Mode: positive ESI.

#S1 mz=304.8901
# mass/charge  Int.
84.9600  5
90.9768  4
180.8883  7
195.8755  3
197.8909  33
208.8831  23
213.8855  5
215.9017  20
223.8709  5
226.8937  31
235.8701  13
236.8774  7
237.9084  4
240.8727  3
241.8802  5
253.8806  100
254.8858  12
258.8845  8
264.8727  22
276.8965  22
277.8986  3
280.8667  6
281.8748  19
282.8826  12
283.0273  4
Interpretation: Reads as inorganic or metal-containing ion. Confidence 0.80. It comes off at 7.9 min.

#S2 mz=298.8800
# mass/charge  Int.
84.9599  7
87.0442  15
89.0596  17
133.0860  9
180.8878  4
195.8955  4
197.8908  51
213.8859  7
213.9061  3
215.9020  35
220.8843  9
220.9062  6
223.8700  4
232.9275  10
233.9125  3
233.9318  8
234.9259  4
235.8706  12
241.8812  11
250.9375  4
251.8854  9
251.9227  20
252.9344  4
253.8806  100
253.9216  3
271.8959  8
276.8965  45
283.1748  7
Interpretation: Reads as inorganic or metal-containing ion. Confidence 0.80. It comes off at 7.9 min.

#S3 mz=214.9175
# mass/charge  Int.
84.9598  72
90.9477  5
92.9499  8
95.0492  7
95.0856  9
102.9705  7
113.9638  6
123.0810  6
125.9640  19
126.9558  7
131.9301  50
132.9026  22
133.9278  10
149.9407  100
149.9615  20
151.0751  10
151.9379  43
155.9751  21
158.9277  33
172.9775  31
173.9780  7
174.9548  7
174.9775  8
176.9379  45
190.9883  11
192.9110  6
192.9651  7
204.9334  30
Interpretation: Reads as inorganic or metal-containing ion. Confidence 0.80. It comes off at 7.9 min.

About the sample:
Species: Homo sapiens
MS platform: Q Exactive
This injection: material: oral cavity swab; extract: ethanol-water (9:1); time: day 4; method: C18 reverse phase, positive ESI, Q Exactive
